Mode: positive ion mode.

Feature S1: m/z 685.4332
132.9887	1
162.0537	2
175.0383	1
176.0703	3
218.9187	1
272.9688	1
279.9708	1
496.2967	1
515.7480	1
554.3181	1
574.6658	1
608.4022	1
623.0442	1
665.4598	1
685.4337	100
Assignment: Best ion formula, uncertain: C42H63NaO4P+. Another ion of the same compound would help confirm this. Retention 707 s.

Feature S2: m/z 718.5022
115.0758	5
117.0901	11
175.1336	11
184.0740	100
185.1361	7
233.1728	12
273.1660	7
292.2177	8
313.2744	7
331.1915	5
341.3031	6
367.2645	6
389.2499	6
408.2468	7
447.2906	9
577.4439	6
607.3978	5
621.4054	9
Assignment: Ion C38H73NO9P+, likely [M+H-H2O]+ of C38H74NO10P; structure open. Retention 584 s.
Peak formulas, by exact mass: 607.3978 = C31H60O9P+ (C7H13N lost); 577.4439 = C35H61O6+ (C3H12NO3P lost); 408.2468 = C19H39NO6P+; 367.2645 = C25H35O2+; 341.3031 = C21H41O3+; 331.1915 = C20H27O4+; 313.2744 = C19H37O3+; 233.1728 = C12H25O4+; 175.1336 = C9H19O3+; 117.0901 = C6H13O2+; 115.0758 = C6H11O2+

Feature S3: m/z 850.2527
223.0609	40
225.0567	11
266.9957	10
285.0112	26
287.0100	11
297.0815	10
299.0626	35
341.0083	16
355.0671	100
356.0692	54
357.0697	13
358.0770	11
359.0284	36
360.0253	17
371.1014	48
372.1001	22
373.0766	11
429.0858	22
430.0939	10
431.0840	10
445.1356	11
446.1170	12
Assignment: Reads as siloxane background ion. This scan alone may not settle the call. Retention 645 s.

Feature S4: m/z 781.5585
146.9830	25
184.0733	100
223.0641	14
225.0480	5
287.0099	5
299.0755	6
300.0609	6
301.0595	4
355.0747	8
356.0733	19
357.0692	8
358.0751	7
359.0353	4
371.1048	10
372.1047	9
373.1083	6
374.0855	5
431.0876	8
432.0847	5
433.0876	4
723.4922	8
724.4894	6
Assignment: Likely the lipid PC 36:5 (C44H78NO8P, [M+H]+). The selected precursor is its M+1 isotope peak. Retention 613 s.

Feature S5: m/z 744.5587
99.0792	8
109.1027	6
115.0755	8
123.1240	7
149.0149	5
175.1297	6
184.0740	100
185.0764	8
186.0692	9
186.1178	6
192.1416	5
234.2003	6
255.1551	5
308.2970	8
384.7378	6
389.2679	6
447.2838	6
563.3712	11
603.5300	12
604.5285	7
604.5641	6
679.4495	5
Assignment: Best ion formula, uncertain: C41H79NO8P+. Retention 604 s.
Peak formulas, by exact mass: 604.5641 = C39H74NO3+ (C2H5O5P lost); 604.5285 = C38H70NO4+ (C3H9O4P lost); 603.5300 = C39H71O4+ (C2H8NO4P lost); 563.3712 = C29H56O8P+ (C12H23N lost); 447.2838 = C23H44O6P+; 389.2679 = C24H37O4+; 115.0755 = C6H11O2+; 99.0792 = C6H11O+

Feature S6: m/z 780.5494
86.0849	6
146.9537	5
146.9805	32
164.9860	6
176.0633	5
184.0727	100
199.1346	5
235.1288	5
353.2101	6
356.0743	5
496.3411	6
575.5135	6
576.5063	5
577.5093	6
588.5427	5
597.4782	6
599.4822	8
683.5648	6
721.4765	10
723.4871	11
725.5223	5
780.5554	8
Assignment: Likely the lipid PC 36:5 (C44H78NO8P, [M+H]+). Retention 600 s.
Peak formulas, by exact mass: 780.5554 = C44H79NO8P+ precursor; 723.4871 = C40H70NO8P+•; 721.4765 = C41H70O8P+ (C3H9N lost); 683.5648 = C44H75O5+ (H4NO3P lost); 576.5063 = C33H71NO4P+; 496.3411 = C24H51NO7P+; 184.0727 = C5H15NO4P+

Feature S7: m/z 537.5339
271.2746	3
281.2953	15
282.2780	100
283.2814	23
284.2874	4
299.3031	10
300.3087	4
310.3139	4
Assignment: Tentatively N-[2-(hexadecanoylamino)ethyl]hexadecanamide, CCCCCCCCCCCCCCCC(=O)NCCNC(=O)CCCCCCCCCCCCCCC or a related isomer (C34H68N2O2, [M+H]+). Likely class: Fatty Acyls. Retention 611 s.
Possible structures for C34H68N2O2 [M+H]+ (probability): 0.67 N-[2-(hexadecanoylamino)ethyl]hexadecanamide, CCCCCCCCCCCCCCCC(=O)NCCNC(=O)CCCCCCCCCCCCCCC; 0.33 none of these
Peak formulas, by exact mass: 299.3031 = C18H39N2O+; 282.2780 = C18H36NO+; 281.2953 = C18H37N2+

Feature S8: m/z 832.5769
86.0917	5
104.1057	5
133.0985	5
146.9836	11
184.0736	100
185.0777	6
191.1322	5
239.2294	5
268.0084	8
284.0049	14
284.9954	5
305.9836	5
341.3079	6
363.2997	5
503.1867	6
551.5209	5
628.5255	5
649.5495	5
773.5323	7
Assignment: Ion C48H83NO8P+, likely [M+H]+ of C48H82NO8P; structure open. This scan alone may not settle the call. Retention 578 s.
Peak formulas, by exact mass: 551.5209 = C39H67O+; 363.2997 = C20H44O3P+; 184.0736 = C5H15NO4P+; 146.9836 = C4H4O4P+; 104.1057 = C5H14NO+

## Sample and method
Acquired on: maXis
Study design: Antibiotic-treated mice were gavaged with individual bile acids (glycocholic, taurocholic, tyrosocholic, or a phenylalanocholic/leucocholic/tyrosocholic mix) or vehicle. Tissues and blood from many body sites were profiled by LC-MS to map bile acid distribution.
Sample: run type: blank; method: C18 reverse phase, ESI positive, maXis Impact HD
Project: Antibiotic Mice All Tissue
Tags: Antibiotics, Bile Acids, Mice tissue
MassIVE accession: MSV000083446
